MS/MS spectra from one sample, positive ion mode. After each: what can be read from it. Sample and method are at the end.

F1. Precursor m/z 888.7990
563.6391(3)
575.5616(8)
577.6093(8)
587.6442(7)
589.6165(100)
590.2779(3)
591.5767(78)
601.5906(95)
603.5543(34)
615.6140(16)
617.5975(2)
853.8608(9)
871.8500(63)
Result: Best ion formula, uncertain: C56H106NO6+. Retention time: 1672 s.
Peak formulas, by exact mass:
601.5906 C41H77O2+
603.5543 C36H75O6+

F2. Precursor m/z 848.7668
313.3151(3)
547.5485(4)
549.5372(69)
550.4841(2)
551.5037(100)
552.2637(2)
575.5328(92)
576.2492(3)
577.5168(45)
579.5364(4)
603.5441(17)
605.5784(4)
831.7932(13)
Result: C53H102NO6+; most likely C53H98O6 as [M+NH4]+. No structure assigned. Retention time: 1666 s.

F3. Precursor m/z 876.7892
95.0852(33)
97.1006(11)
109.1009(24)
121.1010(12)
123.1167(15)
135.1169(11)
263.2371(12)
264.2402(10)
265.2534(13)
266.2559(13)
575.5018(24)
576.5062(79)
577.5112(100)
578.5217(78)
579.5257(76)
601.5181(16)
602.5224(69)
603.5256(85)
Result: Best ion formula, uncertain: C55H104NO6+. The selected precursor is its M+2 isotope peak. Retention time: 1657 s.

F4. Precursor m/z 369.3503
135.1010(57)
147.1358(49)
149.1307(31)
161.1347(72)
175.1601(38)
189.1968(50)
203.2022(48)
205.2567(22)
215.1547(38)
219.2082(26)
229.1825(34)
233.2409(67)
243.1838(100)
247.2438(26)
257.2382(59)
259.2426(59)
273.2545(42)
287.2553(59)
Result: Best ion formula, uncertain: C27H45+. This scan alone may not settle the call. Much of the strong signal is not assigned to this ion. Retention time: 1664 s.

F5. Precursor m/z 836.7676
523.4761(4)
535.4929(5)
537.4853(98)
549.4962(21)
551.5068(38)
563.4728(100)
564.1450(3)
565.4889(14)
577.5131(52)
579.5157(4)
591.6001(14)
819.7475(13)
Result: The ion is C52H102NO6+. Retention time: 1672 s.

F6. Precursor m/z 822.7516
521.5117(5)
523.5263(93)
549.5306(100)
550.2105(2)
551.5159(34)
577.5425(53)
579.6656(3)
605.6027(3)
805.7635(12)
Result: Best ion formula, uncertain: C51H100NO6+. This scan alone may not settle the call. Retention time: 1657 s.

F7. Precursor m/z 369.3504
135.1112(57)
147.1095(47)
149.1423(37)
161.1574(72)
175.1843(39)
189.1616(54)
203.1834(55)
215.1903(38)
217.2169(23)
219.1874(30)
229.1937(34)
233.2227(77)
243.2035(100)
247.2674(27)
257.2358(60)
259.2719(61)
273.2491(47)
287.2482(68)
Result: Best ion formula, uncertain: C27H45+. This scan alone may not settle the call. Much of the strong signal is not assigned to this ion. Retention time: 1672 s.

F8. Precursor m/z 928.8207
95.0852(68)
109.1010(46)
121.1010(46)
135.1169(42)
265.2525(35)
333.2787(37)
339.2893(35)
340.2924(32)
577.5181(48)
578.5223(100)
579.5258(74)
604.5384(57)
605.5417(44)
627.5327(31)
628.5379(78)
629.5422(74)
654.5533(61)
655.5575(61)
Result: Best ion formula, uncertain: C59H108NO6+. Likely class: Glycerolipids. The selected precursor is its M+2 isotope peak. Retention time: 1668 s.

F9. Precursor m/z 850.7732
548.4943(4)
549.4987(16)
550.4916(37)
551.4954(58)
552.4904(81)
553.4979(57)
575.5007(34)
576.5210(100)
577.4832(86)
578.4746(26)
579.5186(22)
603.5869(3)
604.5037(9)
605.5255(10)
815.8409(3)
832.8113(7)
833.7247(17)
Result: Best ion formula, uncertain: C53H102NO6+. The selected precursor is its M+2 isotope peak. Retention time: 1659 s.

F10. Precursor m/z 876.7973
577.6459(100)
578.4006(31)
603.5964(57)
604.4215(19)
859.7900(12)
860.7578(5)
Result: Best ion formula, uncertain: C55H106NO6+. This scan alone may not settle the call. Retention time: 1674 s.

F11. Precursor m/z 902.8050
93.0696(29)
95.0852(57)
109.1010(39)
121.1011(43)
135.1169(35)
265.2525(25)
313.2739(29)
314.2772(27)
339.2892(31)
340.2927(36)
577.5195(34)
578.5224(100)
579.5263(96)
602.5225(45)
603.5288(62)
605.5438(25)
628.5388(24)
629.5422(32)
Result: The ion is C57H106NO6+. The selected precursor is its M+2 isotope peak. Retention time: 1670 s.

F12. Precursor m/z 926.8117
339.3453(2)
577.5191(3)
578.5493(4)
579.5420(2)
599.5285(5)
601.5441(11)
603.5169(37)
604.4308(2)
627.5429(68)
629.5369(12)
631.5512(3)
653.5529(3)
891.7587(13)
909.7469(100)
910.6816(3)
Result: The ion is C59H108NO6+. This scan alone may not settle the call. Retention time: 1659 s.

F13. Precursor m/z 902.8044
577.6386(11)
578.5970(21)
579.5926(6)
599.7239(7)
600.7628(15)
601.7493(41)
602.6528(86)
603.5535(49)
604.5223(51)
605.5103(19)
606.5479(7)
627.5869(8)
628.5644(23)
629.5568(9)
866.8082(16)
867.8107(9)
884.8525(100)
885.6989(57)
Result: Best ion formula, uncertain: C57H106NO6+. The selected precursor is its M+2 isotope peak. Retention time: 1661 s.

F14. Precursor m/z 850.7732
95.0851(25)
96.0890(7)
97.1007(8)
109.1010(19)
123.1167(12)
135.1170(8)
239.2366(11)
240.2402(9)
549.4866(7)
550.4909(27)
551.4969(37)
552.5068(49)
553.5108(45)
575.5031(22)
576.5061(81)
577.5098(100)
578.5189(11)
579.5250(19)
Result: The ion is C53H102NO6+. The selected precursor is its M+2 isotope peak. Retention time: 1658 s.

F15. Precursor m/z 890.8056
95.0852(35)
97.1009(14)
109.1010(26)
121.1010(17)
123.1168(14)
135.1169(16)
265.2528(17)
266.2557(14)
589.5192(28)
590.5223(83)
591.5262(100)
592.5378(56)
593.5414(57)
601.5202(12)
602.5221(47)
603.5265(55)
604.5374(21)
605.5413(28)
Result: Best ion formula, uncertain: C56H106NO6+. The selected precursor is its M+2 isotope peak. Retention time: 1668 s.

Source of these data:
Species: Homo sapiens
Study design: Plasma lipidomics of two patient cohorts sampled before and one hour after an intervention: exercise treadmill testing or a planned myocardial infarction. Each patient serves as their own control.
Sample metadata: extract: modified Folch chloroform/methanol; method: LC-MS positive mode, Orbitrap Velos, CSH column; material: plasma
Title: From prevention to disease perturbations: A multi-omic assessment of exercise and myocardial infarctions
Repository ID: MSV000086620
